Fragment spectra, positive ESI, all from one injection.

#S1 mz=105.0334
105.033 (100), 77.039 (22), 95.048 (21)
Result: The ion is C7H5O+. Possibly formed in the source. Retention 62 s.
Peak formulas, by exact mass: 105.033: C7H5O+ precursor; 77.039: C6H5+ (loss of CO)

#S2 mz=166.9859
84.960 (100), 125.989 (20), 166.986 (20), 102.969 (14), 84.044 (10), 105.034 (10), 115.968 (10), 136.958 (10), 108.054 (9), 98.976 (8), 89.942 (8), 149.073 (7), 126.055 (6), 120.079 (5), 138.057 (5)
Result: Reads as inorganic or metal-containing ion. This scan alone may not settle the call. Retention 100 s.

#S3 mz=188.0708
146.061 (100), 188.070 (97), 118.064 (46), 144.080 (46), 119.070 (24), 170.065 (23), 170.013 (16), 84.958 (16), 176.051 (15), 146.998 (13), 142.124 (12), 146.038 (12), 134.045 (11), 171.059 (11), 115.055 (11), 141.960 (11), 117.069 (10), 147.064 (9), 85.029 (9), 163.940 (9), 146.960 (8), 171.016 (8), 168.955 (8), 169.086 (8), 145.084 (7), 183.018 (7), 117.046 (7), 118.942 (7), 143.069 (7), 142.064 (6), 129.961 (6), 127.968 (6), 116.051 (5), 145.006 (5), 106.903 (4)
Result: The ion is C11H10NO2+. Retention 149 s.

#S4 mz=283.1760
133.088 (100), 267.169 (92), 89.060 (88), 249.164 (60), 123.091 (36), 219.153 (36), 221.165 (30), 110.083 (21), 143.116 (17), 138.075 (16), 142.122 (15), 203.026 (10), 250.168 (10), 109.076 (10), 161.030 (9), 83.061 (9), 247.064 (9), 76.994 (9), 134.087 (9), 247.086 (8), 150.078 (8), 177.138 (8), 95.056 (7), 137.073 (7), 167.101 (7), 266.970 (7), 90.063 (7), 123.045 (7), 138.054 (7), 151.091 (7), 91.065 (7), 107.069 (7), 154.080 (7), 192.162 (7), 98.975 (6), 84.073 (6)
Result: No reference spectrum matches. No formula scored well. Fragments with one fitting formula: 123.091 C7H11N2+, 109.076 C6H9N2+, 89.060 C4H9O2+, 83.061 C4H7N2+. Retention 159 s.

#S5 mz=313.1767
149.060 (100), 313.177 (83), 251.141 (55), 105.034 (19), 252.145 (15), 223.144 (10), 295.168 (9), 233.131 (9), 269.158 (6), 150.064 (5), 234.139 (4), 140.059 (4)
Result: Best ion formula, uncertain: C15H25N2O5+. This ion alone may not settle the call. Retention 160 s.
Peak formulas, by exact mass: 313.177: C15H25N2O5+ precursor; 251.141: C13H19N2O3+ (loss of C2H6O2); 223.144: C12H19N2O2+ (loss of C3H6O3); 149.060: C9H9O2+; 105.034: C7H5O+

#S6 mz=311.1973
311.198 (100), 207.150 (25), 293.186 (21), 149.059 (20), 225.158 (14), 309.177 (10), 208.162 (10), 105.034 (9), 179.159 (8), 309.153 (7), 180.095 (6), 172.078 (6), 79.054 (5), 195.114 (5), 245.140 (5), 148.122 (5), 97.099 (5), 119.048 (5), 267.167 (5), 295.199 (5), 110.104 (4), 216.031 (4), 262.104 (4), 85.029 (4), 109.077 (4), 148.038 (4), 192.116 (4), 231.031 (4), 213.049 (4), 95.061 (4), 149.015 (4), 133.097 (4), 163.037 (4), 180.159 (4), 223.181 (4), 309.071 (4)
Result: Best ion formula, uncertain: C16H27N2O4+. Retention 167 s.

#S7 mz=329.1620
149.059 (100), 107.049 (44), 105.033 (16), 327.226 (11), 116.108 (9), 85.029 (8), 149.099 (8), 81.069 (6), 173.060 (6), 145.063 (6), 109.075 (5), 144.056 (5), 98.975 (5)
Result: C16H25O7+; most likely C16H24O7 as [M+H]+. No structure assigned. This scan alone may not settle the call. Retention 167 s.
Peak formulas, by exact mass: 173.060: C11H9O2+; 149.059: C9H9O2+; 107.049: C7H7O+; 105.033: C7H5O+; 85.029: C4H5O2+; 81.069: C6H9+
Chance of each structure for C16H24O7 [M+H]+: Rhododendrin, CC(CCc1ccc(O)cc1)OC1OC(CO)C(O)C(O)C1O (0.38); CC(O)CCc1ccc(OC2OC(CO)C(O)C(O)C2O)cc1 (0.08); not listed (0.54)

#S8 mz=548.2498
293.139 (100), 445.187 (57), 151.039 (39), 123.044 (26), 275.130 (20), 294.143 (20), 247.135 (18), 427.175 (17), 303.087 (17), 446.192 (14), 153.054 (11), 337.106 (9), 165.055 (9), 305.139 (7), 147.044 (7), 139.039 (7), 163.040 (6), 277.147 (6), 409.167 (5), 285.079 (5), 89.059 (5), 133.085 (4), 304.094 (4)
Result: C28H38NO10+; most likely C28H34O10 as [M+NH4]+. No structure assigned. Retention 169 s.
Peak formulas, by exact mass: 445.187: C24H29O8+; 427.175: C24H27O7+; 305.139: C17H21O5+; 303.087: C16H15O6+; 293.139: C16H21O5+; 275.130: C16H19O4+; 247.135: C18H17N+•; 165.055: C9H9O3+; 163.040: C9H7O3+; 153.054: C8H9O3+; 151.039: C8H7O3+; 147.044: C9H7O2+; 139.039: C7H7O3+; 123.044: C7H7O2+; 89.059: C4H9O2+

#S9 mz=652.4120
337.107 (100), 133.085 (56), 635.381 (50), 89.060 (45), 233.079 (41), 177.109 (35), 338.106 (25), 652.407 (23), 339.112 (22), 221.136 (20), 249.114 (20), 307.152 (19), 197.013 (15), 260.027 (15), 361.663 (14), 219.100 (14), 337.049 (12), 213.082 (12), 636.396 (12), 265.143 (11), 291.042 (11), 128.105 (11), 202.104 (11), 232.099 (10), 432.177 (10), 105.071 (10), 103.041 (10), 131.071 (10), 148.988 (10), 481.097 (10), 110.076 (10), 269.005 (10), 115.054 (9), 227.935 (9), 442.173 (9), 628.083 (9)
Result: The ion is C28H62NO15+. This scan alone may not settle the call. Retention 173 s.

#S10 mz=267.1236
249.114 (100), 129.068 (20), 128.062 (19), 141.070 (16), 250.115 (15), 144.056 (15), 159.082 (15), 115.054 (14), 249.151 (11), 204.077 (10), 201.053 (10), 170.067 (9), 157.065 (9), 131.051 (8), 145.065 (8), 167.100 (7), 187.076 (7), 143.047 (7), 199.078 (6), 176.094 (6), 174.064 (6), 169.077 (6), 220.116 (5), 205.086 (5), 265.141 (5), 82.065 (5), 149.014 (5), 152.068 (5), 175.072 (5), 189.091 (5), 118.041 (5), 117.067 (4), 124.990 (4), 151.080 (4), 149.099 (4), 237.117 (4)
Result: C14H19O5+; most likely C14H18O5 as [M+H]+. No structure assigned. Retention 174 s.

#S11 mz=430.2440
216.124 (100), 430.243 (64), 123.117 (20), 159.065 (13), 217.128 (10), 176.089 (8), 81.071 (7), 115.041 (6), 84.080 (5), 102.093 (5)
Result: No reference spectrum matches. No formula scored well. Fragments with one fitting formula: 123.117 C9H15+, 81.071 C6H9+. Retention 174 s.

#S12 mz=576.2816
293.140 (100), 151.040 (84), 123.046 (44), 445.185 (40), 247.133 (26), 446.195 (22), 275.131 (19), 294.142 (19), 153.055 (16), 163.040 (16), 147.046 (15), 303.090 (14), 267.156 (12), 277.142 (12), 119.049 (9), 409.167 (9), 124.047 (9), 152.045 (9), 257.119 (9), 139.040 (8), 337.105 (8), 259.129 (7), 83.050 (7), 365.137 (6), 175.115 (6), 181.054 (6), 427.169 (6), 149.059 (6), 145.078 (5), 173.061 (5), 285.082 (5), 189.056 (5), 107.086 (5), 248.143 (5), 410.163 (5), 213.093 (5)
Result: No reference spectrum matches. No formula scored well. Fragments with one fitting formula: 153.055 C8H9O3+, 139.040 C7H7O3+, 83.050 C5H7O+. Retention 176 s.

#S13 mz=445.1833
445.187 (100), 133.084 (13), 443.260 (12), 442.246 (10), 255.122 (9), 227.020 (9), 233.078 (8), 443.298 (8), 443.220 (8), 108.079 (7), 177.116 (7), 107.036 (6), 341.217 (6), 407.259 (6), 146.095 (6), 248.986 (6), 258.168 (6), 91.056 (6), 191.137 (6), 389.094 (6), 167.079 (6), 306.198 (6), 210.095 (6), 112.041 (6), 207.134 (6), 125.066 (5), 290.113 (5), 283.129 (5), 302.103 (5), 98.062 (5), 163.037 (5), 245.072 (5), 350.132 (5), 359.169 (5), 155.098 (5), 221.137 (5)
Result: Best ion formula, uncertain: C22H30NaO8+. This ion alone may not settle the call. Retention 178 s.

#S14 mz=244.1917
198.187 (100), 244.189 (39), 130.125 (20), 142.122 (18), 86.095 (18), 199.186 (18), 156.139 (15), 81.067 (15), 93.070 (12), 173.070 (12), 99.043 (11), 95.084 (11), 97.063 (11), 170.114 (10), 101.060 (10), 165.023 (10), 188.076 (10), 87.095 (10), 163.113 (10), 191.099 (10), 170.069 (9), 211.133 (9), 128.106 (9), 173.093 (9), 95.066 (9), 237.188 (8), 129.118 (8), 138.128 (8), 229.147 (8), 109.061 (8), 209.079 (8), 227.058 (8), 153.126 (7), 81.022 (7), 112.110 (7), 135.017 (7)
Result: The ion is C13H26NO3+. Retention 178 s.

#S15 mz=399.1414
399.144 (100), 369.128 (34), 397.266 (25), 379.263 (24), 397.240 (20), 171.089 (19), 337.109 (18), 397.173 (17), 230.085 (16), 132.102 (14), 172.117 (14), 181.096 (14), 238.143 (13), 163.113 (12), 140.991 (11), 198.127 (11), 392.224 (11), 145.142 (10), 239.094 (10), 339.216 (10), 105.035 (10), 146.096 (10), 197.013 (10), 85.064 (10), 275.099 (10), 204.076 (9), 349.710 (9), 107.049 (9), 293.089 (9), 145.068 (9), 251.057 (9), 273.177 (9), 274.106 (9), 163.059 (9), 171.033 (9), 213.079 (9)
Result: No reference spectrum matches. No formula scored well. Fragments with one fitting formula: 163.113 C11H15O+, 146.096 C10H12N+. Retention 182 s.

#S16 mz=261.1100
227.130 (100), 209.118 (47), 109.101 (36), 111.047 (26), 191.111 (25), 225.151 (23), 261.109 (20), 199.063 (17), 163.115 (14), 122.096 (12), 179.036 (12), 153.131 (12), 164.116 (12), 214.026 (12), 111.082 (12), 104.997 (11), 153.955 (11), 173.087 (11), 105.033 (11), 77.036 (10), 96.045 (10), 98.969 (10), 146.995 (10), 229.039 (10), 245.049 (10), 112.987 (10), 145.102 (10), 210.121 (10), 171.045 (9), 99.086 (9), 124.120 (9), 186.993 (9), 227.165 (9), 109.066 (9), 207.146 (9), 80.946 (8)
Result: Best ion formula, uncertain: C13H18NaO4+. This ion alone may not settle the call. Some main peaks are unassigned, so the spectrum may be mixed. Retention 184 s.

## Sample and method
Source: Homo sapiens
Acquired on: maXis
Clinical group: rotavirus vaccine responder
Treatment: antibiotic use: <6 months
Extract: 90% ethanol
Material: stool
Cesarean delivery: No
Study: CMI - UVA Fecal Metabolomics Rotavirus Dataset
